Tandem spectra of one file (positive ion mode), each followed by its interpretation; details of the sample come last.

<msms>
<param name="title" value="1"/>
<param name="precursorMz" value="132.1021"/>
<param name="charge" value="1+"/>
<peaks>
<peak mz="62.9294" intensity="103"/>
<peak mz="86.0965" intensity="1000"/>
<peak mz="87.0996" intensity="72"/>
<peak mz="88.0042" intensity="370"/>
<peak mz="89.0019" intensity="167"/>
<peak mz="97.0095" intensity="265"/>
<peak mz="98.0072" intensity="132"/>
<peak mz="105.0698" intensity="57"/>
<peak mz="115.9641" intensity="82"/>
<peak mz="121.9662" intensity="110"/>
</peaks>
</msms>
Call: Likely formula C6H13NO2 ([M+H]+, ion C6H14NO2+). Some main peaks are unassigned, so the spectrum may be mixed. Eluted at 5.3 min.

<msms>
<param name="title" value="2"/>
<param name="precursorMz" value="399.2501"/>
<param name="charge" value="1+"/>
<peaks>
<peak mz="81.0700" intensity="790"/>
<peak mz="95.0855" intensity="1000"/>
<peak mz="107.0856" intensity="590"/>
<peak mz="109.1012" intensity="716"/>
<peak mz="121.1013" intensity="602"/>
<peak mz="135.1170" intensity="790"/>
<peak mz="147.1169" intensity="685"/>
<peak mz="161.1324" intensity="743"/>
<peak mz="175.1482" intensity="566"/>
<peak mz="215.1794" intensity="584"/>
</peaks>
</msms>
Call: Tentatively Tri(butoxyethyl)phosphate, CCCCOCCOP(=O)(OCCOCCCC)OCCOCCCC (C18H39O7P, [M+H]+). A better scan would help confirm this. (p = 0.52). Eluted at 5.3 min.
Possible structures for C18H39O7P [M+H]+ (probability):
  0.52 Tri(butoxyethyl)phosphate, CCCCOCCOP(=O)(OCCOCCCC)OCCOCCCC
  0.03 tris[2-(2-methylpropoxy)ethyl] phosphate, CC(C)COCCOP(=O)(OCCOCC(C)C)OCCOCC(C)C
  0.45 other
Peak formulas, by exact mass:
  81.0700: C6H9+
  95.0855: C7H11+
  107.0856: C8H11+
  109.1012: C8H13+
  135.1170: C10H15+
  147.1169: C11H15+
  161.1324: C12H17+
  175.1482: C13H19+
  215.1794: C16H23+ loss of C2H17O7P

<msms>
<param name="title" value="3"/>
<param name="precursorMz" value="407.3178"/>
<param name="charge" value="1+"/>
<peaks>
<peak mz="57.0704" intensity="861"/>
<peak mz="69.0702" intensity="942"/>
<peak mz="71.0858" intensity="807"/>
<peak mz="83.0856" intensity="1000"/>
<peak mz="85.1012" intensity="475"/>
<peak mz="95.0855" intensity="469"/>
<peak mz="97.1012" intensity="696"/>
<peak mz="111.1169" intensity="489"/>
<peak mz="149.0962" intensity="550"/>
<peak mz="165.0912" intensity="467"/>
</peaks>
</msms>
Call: Low-mass fragments fit 111.1169 C8H15+, 97.1012 C7H13+, 95.0855 C7H11+, 85.1012 C6H13+, 83.0856 C6H11+, 71.0858 C5H11+, 69.0702 C5H9+, 57.0704 C4H9+. Eluted at 5.4 min.

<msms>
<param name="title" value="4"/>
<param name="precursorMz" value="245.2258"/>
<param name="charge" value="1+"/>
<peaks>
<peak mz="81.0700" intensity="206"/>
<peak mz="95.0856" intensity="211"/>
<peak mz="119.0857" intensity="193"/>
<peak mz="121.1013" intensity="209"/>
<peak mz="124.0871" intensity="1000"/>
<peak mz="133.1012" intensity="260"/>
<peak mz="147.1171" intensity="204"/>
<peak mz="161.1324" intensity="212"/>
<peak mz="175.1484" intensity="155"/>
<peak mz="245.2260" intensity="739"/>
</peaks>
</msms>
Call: Ion formula C18H29+; adduct and structure open. (p = 1.00). Eluted at 5.4 min.
Possible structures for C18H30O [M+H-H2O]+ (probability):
  0.05 octadeca-7,9,12,15-tetraen-6-ol, CCC=CCC=CCC=CC=CC(O)CCCCC
  0.95 other
Peak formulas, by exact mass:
  81.0700: C6H9+ loss of C12H20
  95.0856: C7H11+ loss of C11H18
  119.0857: C9H11+ loss of C9H18
  133.1012: C10H13+ loss of C8H16
  147.1171: C11H15+ loss of C7H14
  161.1324: C12H17+ loss of C6H12
  175.1484: C13H19+ loss of C5H10
  245.2260: C18H29+ precursor

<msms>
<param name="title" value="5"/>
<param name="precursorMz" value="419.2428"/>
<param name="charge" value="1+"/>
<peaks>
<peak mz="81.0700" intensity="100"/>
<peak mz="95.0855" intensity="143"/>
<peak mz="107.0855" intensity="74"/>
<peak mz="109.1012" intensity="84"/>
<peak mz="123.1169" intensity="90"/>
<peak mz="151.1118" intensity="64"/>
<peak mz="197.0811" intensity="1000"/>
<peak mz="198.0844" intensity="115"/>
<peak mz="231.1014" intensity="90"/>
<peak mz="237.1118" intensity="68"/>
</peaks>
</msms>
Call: Likely formula C24H34O6 ([M+H]+, ion C24H35O6+). (p = 0.85). Eluted at 5.4 min.
Possible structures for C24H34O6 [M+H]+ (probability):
  0.11 COC1=C(OC)C(=O)C(CC=C(C)CCC=C(C)CCCC(C)C(=O)O)=C(C)C1=O (in silico)
  0.89 other
Peak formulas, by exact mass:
  81.0700: C6H9+
  95.0855: C7H11+
  107.0855: C8H11+
  109.1012: C8H13+
  123.1169: C9H15+
  151.1118: C10H15O+
  197.0811: C10H13O4+
  231.1014: C14H15O3+ loss of C10H20O3
  237.1118: C13H17O4+ loss of C11H18O2

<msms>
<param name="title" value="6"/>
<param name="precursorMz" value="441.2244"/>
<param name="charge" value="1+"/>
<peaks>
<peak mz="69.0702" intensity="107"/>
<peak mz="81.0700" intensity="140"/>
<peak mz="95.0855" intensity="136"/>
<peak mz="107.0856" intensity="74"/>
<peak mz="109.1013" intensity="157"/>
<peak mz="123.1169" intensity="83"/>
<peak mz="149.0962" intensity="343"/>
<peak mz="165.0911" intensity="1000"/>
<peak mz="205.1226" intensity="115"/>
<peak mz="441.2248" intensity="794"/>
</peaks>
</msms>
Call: Likely formula C24H34O6 ([M+Na]+, ion C24H34NaO6+). This ion alone may not settle the call. (p = 0.72). Eluted at 5.4 min.
Peak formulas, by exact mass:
  69.0702: C5H9+
  81.0700: C6H9+
  95.0855: C7H11+
  107.0856: C8H11+
  109.1013: C8H13+
  123.1169: C9H15+
  149.0962: C10H13O+
  165.0911: C10H13O2+
  205.1226: C13H17O2+
  441.2248: C24H34NaO6+ precursor

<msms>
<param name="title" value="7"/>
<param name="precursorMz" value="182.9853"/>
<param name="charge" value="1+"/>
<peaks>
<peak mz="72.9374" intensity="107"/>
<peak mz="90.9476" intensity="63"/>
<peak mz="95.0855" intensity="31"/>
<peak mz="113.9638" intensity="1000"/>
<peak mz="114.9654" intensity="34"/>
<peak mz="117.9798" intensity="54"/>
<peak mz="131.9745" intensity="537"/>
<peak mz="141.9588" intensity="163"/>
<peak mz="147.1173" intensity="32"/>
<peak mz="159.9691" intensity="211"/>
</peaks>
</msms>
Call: Likely inorganic or metal-containing ion. (p = 0.80). Eluted at 5.4 min.

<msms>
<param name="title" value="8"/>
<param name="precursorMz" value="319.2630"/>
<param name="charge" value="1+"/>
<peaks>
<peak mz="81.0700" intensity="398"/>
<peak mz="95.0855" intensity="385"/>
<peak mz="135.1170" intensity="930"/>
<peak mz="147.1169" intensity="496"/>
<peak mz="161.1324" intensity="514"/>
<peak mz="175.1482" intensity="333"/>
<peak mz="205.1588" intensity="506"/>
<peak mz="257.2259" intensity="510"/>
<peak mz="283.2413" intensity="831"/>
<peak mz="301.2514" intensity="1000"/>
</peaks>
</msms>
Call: Tentatively 3alpha-hydroxy-5alpha-pregnan-20-one, CC(=O)C1CCC2C3CCC4CC(O)CCC4(C)C3CCC12C or a related isomer (C21H34O2, [M+H]+). (p = 0.51). Eluted at 5.4 min.
Possible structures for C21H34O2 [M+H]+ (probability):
  0.32 3alpha-hydroxy-5alpha-pregnan-20-one, CC(=O)C1CCC2C3CCC4CC(O)CCC4(C)C3CCC12C
  0.06 CC(=O)C1CCC2C3CCC4CC(C)(O)CCC4C3CCC12C
  0.04 CC(=O)C1CCC2C3CCC4(C)CC(O)CCC4C3CCC12C
  0.03 CC=C1CCC2C3CCC4CC(O)CCC4(C)C3C(O)CC12C
  0.55 other
Peak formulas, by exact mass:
  81.0700: C6H9+
  95.0855: C7H11+
  135.1170: C10H15+ loss of C11H20O2
  147.1169: C11H15+ loss of C10H20O2
  161.1324: C12H17+ loss of C9H18O2
  175.1482: C13H19+ loss of C8H16O2
  205.1588: C14H21O+ loss of C7H14O
  257.2259: C19H29+ loss of C2H6O2
  283.2413: C21H31+ loss of 2 H2O
  301.2514: C21H33O+ loss of H2O

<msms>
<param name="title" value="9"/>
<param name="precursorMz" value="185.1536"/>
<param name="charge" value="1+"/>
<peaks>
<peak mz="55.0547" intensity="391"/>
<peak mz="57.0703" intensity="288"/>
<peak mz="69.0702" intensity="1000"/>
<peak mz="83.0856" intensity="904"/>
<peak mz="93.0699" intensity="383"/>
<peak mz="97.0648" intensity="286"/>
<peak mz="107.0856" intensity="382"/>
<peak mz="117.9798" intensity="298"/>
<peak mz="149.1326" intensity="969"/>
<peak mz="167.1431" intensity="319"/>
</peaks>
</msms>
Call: Likely delta-Undecalactone, CCCCCCC1CCCC(=O)O1 or a close isomer (C11H20O2, [M+H]+). (p = 0.78). Eluted at 5.5 min.
Possible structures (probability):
  0.21 delta-Undecalactone, CCCCCCC1CCCC(=O)O1 as [M+H]+
  0.06 11-hydroxyundecanoic acid, O=C(O)CCCCCCCCCCO as [M+H-H2O]+
  0.04 CCCCCCC1(C)CCC(=O)O1 as [M+H]+
  0.69 other
Peak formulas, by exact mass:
  55.0547: C4H7+ loss of C7H14O2
  57.0703: C4H9+ loss of C7H12O2
  69.0702: C5H9+ loss of C6H12O2
  83.0856: C6H11+ loss of C5H10O2
  93.0699: C7H9+ loss of C4H12O2
  97.0648: C6H9O+ loss of C5H12O
  107.0856: C8H11+ loss of C3H10O2
  149.1326: C11H17+ loss of 2 H2O
  167.1431: C11H19O+ loss of H2O

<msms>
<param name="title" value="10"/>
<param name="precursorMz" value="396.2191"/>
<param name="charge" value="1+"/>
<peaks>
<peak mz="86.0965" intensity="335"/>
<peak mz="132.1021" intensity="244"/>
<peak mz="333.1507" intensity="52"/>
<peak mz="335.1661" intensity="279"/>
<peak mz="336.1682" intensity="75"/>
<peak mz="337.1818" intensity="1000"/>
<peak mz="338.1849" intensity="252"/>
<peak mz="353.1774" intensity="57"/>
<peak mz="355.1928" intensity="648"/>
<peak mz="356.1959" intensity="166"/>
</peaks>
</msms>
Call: Formula candidates: C24H30NO4+ (score 0.53, explains 86%); C21H34NO4S+ (score 0.35, explains 78%). Top candidate: [M+H]+ of C24H29NO4. Assuming C24H30NO4+: peaks explained: 355.1928 C22H27O4+, 353.1774 C22H25O4+, 337.1818 C22H25O3+, 335.1661 C22H23O3+, 333.1507 C22H21O3+, 132.1021 C6H14NO2+, 86.0965 C5H12N+. Eluted at 5.5 min.

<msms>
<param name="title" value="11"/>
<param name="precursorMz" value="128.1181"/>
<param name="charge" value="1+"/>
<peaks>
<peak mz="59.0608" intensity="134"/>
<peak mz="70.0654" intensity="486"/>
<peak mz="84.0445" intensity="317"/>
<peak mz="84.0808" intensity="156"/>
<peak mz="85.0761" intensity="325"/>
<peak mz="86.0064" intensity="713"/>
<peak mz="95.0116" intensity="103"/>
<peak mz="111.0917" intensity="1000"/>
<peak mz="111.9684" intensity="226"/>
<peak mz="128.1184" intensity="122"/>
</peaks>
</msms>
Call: Likely formula C6H13N3 ([M+H]+, ion C6H14N3+). (p = 0.80). Eluted at 5.5 min.
Peak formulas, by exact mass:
  59.0608: C2H7N2+ loss of C4H7N
  70.0654: C4H8N+ loss of C2H6N2
  84.0808: C5H10N+ loss of CH4N2
  85.0761: C4H9N2+ loss of C2H5N
  111.0917: C6H11N2+ loss of NH3
  128.1184: C6H14N3+ precursor

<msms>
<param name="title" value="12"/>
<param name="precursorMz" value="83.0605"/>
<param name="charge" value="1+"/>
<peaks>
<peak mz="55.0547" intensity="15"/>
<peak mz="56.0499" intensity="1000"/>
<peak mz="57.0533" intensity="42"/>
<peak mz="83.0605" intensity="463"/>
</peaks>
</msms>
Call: Likely formula C4H6N2 ([M+H]+, ion C4H7N2+). (p = 0.83). Eluted at 5.5 min.
Possible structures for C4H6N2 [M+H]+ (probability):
  0.15 Fomepizole, Cc1cn[nH]c1
  0.08 4-methylimidazole, Cc1cnc[nH]1
  0.08 1-Methylimidazole, Cn1ccnc1
  0.04 2-Methylimidazole, Cc1ncc[nH]1
  0.65 other
Peak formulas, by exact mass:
  56.0499: C3H6N+ loss of HCN
  83.0605: C4H7N2+ precursor

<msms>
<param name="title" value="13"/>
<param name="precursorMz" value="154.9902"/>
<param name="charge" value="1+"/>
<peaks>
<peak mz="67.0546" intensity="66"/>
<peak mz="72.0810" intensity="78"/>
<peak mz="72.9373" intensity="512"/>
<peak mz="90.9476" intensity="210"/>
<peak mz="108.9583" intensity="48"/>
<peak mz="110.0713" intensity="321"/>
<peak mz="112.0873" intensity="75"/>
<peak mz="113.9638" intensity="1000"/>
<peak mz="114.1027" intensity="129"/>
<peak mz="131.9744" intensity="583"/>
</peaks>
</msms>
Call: Likely iron adduct ion: FeC4H7N2O+. (p = 0.95). Eluted at 5.6 min.

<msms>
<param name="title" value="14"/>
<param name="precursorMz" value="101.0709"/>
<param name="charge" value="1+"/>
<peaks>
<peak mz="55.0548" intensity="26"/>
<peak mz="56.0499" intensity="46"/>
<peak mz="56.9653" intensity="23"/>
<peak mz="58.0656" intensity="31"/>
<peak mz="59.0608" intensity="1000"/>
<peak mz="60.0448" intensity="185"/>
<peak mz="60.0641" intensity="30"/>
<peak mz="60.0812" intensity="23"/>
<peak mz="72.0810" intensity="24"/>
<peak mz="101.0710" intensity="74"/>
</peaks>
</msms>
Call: Likely formula C4H8N2O ([M+H]+, ion C4H9N2O+). (p = 0.78). Eluted at 5.6 min.
Possible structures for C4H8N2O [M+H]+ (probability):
  0.19 N-(1-aminoethenyl)acetamide, C=C(N)NC(C)=O
  0.07 N-(methyliminomethyl)acetamide, CN=CNC(C)=O
  0.74 other
Peak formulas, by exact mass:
  56.0499: C3H6N+ loss of CH3NO
  59.0608: C2H7N2+ loss of C2H2O
  60.0448: C2H6NO+ loss of C2H3N
  101.0710: C4H9N2O+ precursor

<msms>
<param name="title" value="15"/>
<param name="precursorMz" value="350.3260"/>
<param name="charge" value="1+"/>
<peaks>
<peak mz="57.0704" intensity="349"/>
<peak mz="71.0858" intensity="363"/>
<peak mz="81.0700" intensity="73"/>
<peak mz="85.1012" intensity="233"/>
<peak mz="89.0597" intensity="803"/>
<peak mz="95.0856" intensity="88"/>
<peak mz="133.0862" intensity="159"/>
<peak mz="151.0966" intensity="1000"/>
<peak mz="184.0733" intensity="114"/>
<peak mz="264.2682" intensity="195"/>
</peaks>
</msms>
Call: Tentatively 2-[2-(2-tridecoxyethoxy)ethoxy]ethanol, CCCCCCCCCCCCCOCCOCCOCCO or a related isomer (C19H40O4, [M+NH4]+). (p = 0.57). Eluted at 5.6 min.
Possible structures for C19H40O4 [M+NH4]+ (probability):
  0.57 2-[2-(2-tridecoxyethoxy)ethoxy]ethanol, CCCCCCCCCCCCCOCCOCCOCCO
  0.07 2-[2-[2-(11-methyldodecoxy)ethoxy]ethoxy]ethanol, CC(C)CCCCCCCCCCOCCOCCOCCO
  0.36 other
Peak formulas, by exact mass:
  57.0704: C4H9+
  71.0858: C5H11+
  81.0700: C6H9+
  85.1012: C6H13+
  95.0856: C7H11+
  151.0966: C6H15O4+ loss of C13H29N
  264.2682: C18H34N+ loss of CH10O4

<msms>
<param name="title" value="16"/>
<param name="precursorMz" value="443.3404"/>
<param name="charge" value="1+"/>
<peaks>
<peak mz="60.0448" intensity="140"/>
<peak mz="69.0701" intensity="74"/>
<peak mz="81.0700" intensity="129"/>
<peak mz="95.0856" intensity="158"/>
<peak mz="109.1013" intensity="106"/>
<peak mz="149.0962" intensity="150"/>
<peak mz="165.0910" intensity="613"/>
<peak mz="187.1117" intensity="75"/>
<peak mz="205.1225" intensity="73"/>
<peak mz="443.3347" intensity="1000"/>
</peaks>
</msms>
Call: Low-mass fragments fit 109.1013 C8H13+, 95.0856 C7H11+, 81.0700 C6H9+, 69.0701 C5H9+, 60.0448 C2H6NO+. Eluted at 5.6 min.

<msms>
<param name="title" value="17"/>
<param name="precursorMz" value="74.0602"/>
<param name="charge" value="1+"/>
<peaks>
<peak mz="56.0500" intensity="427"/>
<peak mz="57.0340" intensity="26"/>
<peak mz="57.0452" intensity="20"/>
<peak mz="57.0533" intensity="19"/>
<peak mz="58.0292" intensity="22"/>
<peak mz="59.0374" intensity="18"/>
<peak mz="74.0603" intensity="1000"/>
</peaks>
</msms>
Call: Likely formula C3H7NO ([M+H]+, ion C3H8NO+). (p = 0.96). Eluted at 5.6 min.
Possible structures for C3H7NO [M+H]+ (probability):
  0.42 Aminoacetone, CC(=O)CN
  0.06 Acetone oxime, CC(C)=NO
  0.03 N-Methylacetamide, CNC(C)=O
  0.03 3-Aminopropanal, NCCC=O
  0.46 other
Peak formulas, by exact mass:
  56.0500: C3H6N+ loss of H2O
  57.0340: C3H5O+ loss of NH3
  58.0292: C2H4NO+ loss of CH4
  74.0603: C3H8NO+ precursor

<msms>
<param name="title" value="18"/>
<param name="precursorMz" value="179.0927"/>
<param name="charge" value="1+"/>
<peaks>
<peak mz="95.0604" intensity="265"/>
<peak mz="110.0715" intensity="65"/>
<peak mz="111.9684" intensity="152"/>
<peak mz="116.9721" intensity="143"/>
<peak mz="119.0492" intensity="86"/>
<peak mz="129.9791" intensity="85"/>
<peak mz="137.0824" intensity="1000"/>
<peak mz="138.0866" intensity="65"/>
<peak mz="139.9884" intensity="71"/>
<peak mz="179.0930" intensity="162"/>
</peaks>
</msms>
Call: Likely formula C8H10N4O ([M+H]+, ion C8H11N4O+). (p = 0.83). Eluted at 5.7 min.
Peak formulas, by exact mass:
  95.0604: C5H7N2+ loss of C3H4N2O
  110.0715: C5H8N3+ loss of C3H3NO
  137.0824: C6H9N4+ loss of C2H2O
  179.0930: C8H11N4O+ precursor

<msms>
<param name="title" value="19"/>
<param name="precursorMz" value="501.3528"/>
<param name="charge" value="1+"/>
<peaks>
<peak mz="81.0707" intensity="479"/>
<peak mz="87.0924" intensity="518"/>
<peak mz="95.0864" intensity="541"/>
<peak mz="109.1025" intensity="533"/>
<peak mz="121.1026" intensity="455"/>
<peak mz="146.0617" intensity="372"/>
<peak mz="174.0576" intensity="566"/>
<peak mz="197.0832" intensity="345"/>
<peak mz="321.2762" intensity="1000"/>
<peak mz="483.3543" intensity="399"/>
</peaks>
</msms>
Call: Ion formula probably C29H50NaO5+. A better scan would help confirm this. Eluted at 5.7 min.

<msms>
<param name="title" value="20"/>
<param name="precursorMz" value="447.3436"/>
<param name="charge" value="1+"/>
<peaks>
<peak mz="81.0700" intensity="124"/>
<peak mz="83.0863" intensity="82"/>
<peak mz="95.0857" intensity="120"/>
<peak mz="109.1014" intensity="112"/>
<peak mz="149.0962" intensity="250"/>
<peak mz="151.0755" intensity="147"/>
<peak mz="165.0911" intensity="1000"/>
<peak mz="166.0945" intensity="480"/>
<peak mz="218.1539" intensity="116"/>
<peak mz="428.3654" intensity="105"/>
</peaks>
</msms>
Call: Ion formula probably C28H47O4+. A better scan would help confirm this. (p = 0.67). Eluted at 5.7 min.
Peak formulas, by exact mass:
  81.0700: C6H9+
  83.0863: C6H11+
  95.0857: C7H11+
  109.1014: C8H13+
  149.0962: C10H13O+
  151.0755: C9H11O2+
  165.0911: C10H13O2+

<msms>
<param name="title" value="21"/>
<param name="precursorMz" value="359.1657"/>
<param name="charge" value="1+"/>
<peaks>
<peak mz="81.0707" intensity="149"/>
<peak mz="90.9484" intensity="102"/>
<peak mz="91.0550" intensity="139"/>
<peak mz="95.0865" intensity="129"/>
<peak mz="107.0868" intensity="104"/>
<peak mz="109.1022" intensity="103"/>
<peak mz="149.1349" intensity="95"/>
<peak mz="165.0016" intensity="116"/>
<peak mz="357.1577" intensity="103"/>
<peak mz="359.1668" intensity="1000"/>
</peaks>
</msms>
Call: Likely iron adduct ion: FeC17H34NOCl+. A better scan would help confirm this. (p = 0.79). Eluted at 5.7 min.

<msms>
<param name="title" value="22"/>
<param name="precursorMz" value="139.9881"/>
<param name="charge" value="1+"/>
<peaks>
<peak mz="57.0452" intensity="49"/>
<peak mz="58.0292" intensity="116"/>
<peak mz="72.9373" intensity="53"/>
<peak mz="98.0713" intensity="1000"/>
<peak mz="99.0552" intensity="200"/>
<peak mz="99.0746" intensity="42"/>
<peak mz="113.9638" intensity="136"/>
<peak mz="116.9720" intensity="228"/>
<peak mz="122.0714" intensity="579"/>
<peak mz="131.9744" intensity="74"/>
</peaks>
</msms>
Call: Likely inorganic or metal-containing ion. A better scan would help confirm this. (p = 0.78). Eluted at 5.7 min.

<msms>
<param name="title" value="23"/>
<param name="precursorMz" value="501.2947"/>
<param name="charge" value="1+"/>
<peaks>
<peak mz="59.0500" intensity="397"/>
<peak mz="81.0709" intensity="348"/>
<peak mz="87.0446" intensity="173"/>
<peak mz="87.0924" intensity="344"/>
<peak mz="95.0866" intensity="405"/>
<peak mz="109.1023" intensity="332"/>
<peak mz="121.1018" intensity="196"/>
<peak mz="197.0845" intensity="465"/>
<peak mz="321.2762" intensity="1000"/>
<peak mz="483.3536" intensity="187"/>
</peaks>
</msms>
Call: Ion formula probably C31H42NaO4+. This ion alone may not settle the call. Eluted at 5.7 min.

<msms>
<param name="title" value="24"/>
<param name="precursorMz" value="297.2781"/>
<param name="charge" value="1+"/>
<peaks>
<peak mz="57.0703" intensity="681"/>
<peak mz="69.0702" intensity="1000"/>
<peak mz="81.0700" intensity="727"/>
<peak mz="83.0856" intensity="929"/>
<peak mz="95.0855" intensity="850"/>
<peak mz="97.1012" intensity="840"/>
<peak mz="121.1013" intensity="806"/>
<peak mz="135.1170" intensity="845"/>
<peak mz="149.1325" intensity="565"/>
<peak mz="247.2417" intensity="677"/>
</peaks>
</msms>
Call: A weak lead: FA 18:1 methyl ester, C19H36O2, [M+H]+. (p = 0.65). Eluted at 5.7 min.
Peak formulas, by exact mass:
  57.0703: C4H9+
  69.0702: C5H9+
  81.0700: C6H9+
  83.0856: C6H11+
  95.0855: C7H11+
  97.1012: C7H13+
  135.1170: C10H15+ loss of C9H22O2
  149.1325: C11H17+ loss of C8H20O2
  247.2417: C18H31+ loss of CH6O2

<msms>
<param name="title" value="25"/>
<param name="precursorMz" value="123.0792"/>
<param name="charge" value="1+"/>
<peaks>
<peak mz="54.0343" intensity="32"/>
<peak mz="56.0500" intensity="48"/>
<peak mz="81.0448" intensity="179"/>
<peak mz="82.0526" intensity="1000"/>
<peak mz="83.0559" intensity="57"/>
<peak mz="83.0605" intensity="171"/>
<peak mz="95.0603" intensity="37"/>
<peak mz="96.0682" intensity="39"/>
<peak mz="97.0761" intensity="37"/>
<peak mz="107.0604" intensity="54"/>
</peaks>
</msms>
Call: Low-mass fragments fit 107.0604 C6H7N2+, 83.0605 C4H7N2+, 81.0448 C4H5N2+. Eluted at 5.7 min.

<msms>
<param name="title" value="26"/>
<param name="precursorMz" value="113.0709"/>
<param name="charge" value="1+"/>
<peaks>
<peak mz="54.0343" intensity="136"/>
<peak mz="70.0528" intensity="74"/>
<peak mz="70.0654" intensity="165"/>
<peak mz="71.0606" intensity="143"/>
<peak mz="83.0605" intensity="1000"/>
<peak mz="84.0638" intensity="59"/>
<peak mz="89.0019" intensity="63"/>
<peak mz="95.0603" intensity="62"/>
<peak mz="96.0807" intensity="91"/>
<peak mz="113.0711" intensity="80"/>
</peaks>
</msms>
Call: Likely formula C5H8N2O ([M+H]+, ion C5H9N2O+). (p = 0.78). Eluted at 5.7 min.
Peak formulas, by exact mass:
  54.0343: C3H4N+ loss of C2H5NO
  70.0654: C4H8N+ loss of HNCO
  71.0606: C3H7N2+ loss of C2H2O
  83.0605: C4H7N2+ loss of CH2O
  95.0603: C5H7N2+ loss of H2O
  113.0711: C5H9N2O+ precursor

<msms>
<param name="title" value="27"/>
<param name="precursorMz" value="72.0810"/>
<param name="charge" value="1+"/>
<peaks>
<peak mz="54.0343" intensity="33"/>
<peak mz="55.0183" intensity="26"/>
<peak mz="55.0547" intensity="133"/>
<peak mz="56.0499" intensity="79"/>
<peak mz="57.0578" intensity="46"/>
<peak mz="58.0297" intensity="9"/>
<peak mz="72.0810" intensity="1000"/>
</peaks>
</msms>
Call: Likely formula C4H9N ([M+H]+, ion C4H10N+). (p = 0.91). Eluted at 5.8 min.
Possible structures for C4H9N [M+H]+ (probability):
  0.26 Pyrrolidine, C1CCNC1
  0.08 3-Buten-1-amine, C=CCCN
  0.03 cyclopropyl(methanidyl)azanium, [CH2-][NH2+]C1CC1
  0.63 other
Peak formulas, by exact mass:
  55.0547: C4H7+ loss of NH3
  56.0499: C3H6N+ loss of CH4
  72.0810: C4H10N+ precursor

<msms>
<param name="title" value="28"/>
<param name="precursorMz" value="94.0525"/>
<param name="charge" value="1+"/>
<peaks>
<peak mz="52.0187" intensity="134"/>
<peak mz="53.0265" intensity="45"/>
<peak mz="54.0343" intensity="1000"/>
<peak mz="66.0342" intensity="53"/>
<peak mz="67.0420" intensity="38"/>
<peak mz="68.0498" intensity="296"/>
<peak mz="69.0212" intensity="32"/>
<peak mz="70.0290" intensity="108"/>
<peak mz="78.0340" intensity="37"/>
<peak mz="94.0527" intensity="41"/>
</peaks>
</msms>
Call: Low-mass fragments fit 66.0342 C4H4N+, 54.0343 C3H4N+, 52.0187 C3H2N+. Eluted at 5.8 min.

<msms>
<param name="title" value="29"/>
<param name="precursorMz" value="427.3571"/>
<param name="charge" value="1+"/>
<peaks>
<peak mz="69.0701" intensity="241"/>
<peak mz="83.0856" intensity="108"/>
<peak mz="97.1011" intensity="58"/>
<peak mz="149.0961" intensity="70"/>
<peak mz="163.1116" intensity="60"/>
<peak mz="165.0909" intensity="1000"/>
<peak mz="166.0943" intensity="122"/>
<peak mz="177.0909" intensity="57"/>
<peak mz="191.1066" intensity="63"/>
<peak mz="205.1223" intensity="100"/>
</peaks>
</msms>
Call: Likely formula C29H46O2 ([M+H]+, ion C29H47O2+). Likely class: Prenol lipids. (p = 0.84). Eluted at 5.8 min.
Possible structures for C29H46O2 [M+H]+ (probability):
  0.49 CC(C)=CCCC(C)=CCCC(C)CCCC1(C)CCc2c(C)c(O)c(C)c(C)c2O1
  0.51 other
Peak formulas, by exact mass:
  69.0701: C5H9+
  83.0856: C6H11+
  97.1011: C7H13+
  149.0961: C10H13O+
  163.1116: C11H15O+
  165.0909: C10H13O2+
  177.0909: C11H13O2+
  191.1066: C12H15O2+
  205.1223: C13H17O2+

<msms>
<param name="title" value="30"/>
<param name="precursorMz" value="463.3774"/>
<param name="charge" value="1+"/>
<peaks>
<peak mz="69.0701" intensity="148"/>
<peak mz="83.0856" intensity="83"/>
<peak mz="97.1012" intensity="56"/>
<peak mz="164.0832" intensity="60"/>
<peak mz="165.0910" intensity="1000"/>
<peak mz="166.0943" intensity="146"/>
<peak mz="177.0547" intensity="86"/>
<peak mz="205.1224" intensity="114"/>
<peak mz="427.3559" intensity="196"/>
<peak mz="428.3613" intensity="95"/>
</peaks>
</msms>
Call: Tentatively Cc1c(C)c2c(c(C)c1O)CCC(C)(CCCC(C)CCCC(C)(O)CCCC(C)(C)O)O2 or a related isomer (C29H50O4, [M+H]+). (p = 0.51). Eluted at 5.8 min.
Possible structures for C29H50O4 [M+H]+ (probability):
  0.15 Cc1c(C)c2c(c(C)c1O)CCC(C)(CCCC(C)CCCC(C)(O)CCCC(C)(C)O)O2
  0.05 Cc1c(C)c2c(c(C)c1O)CCC(C)(CCCC(C)CC(O)CC(C)CCCC(C)(C)O)O2
  0.80 other
Peak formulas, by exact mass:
  69.0701: C5H9+
  83.0856: C6H11+
  97.1012: C7H13+
  165.0910: C10H13O2+
  177.0547: C10H9O3+
  205.1224: C13H17O2+
  427.3559: C29H47O2+ loss of 2 H2O

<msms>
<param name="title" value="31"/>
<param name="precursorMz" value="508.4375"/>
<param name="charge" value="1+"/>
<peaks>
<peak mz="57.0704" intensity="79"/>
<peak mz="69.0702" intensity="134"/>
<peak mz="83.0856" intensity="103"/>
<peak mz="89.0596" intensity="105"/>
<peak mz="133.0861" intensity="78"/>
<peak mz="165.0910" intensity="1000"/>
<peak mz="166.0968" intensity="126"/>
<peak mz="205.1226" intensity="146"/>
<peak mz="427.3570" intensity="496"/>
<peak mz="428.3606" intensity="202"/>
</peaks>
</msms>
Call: Likely formula C31H54O4 ([M+NH4]+, ion C31H58NO4+). (p = 0.84). Eluted at 5.8 min.
Peak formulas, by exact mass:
  57.0704: C4H9+
  69.0702: C5H9+
  83.0856: C6H11+
  165.0910: C10H13O2+
  205.1226: C13H17O2+
  427.3570: C29H47O2+ loss of C2H11NO2

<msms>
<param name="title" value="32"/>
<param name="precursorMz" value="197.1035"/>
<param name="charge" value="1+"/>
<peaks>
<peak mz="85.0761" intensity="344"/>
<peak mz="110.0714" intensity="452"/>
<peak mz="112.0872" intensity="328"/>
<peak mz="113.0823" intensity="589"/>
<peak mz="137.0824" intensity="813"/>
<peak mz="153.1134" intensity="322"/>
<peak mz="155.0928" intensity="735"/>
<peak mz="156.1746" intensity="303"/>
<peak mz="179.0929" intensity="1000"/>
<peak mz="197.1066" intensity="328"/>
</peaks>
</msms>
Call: Likely formula C8H12N4O2 ([M+H]+, ion C8H13N4O2+). (p = 0.86). Eluted at 5.8 min.
Peak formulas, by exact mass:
  85.0761: C4H9N2+ loss of C4H4N2O2
  110.0714: C5H8N3+ loss of C3H5NO2
  112.0872: C5H10N3+ loss of C3H3NO2
  113.0823: C4H9N4+ loss of C4H4O2
  137.0824: C6H9N4+ loss of C2H4O2
  153.1134: C7H13N4+ loss of CO2
  155.0928: C6H11N4O+ loss of C2H2O
  179.0929: C8H11N4O+ loss of H2O

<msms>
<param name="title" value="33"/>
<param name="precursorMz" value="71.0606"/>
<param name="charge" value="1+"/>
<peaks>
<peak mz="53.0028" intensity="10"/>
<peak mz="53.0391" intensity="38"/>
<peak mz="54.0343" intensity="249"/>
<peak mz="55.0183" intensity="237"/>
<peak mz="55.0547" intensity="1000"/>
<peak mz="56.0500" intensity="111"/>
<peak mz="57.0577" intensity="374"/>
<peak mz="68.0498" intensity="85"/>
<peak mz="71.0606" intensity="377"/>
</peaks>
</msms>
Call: Likely formula C3H6N2 ([M+H]+, ion C3H7N2+). Eluted at 5.8 min.

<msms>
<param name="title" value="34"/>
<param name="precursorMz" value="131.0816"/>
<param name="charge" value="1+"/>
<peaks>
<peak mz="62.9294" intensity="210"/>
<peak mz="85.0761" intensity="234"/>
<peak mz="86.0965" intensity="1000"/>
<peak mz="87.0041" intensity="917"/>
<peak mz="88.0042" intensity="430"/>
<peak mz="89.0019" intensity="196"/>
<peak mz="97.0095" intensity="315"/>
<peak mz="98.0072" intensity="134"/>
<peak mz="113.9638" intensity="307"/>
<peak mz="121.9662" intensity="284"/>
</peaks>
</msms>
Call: Ion formula C5H11N2O2+; adduct and structure open. A better scan would help confirm this. Some main peaks are unassigned, so the spectrum may be mixed. Eluted at 5.8 min.

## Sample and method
Sample origin: Mus musculus
Acquired on: Q-Exactive
Preparation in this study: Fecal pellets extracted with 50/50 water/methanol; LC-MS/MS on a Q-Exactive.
This injection: setting: On counter; cage: 12; dose: 4 weeks; treatment: room air control; material: feces; time: collection 4; latitude and longitude as deposited: 32.84 N, 117.26 W; genotype: LDLR knockout; medium: high-fat diet; extract: 50/50 water/methanol
Title: Mouse Fecal Metabolites
